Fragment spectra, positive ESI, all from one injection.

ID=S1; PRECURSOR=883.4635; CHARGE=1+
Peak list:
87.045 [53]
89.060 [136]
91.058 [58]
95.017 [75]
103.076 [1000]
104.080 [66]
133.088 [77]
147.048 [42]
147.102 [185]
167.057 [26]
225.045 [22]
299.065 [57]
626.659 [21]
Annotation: Fragments with one fitting formula: 89.060 C4H9O2+, 87.045 C4H7O2+. Eluted at 9.6 min.

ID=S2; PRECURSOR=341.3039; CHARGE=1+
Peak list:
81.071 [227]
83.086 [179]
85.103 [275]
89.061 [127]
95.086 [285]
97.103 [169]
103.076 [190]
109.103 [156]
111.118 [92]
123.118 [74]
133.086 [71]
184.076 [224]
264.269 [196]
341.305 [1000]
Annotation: Fragments with one fitting formula: 123.118 C9H15+, 111.118 C8H15+, 109.103 C8H13+, 97.103 C7H13+, 95.086 C7H11+, 89.061 C4H9O2+, 85.103 C6H13+, 83.086 C6H11+, 81.071 C6H9+. Often a marker: 89.061 (polyethylene glycol unit); isomers are possible. Eluted at 8.5 min.

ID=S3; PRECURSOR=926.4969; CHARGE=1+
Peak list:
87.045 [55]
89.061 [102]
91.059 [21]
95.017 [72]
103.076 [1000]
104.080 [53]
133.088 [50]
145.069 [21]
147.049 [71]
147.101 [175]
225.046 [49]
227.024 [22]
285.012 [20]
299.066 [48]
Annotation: Fragments with one fitting formula: 89.061 C4H9O2+, 87.045 C4H7O2+. Eluted at 9.6 min.

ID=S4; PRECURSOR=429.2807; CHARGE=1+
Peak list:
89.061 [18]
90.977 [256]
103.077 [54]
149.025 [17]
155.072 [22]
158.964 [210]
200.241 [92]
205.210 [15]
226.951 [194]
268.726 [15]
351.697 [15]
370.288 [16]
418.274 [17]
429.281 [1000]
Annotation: Fragments with one fitting formula: 103.077 C5H11O2+, 89.061 C4H9O2+. Eluted at 10.6 min.

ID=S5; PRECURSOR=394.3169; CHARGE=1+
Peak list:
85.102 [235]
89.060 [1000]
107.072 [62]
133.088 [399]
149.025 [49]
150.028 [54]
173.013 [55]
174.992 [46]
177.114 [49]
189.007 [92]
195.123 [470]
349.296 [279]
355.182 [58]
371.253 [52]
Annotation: Ion formula probably C20H44NO6+. This ion alone may not settle the call. Estimated probability 0.58. Eluted at 7.3 min.
Peaks:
85.102 C6H13+
89.060 C4H9O2+
107.072 C4H11O3+
133.088 C6H13O3+
177.114 C8H17O4+
195.123 C8H19O5+
349.296 C19H41O5+

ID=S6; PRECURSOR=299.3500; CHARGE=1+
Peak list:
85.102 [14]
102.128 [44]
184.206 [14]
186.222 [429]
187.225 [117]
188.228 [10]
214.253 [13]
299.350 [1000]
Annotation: Ion formula probably C20H44N+. The selected precursor is its M+1 isotope peak. Estimated probability 0.54. Eluted at 10.3 min.

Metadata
Sample origin: Homo sapiens
Mass spectrometer: Q Exactive
Preparation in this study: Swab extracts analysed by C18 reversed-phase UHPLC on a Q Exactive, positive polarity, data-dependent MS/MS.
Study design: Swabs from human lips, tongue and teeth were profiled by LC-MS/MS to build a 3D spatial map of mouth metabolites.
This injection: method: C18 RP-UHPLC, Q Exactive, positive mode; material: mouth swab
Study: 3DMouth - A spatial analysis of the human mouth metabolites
Tags: Human, Swab, Mouth, Teeth
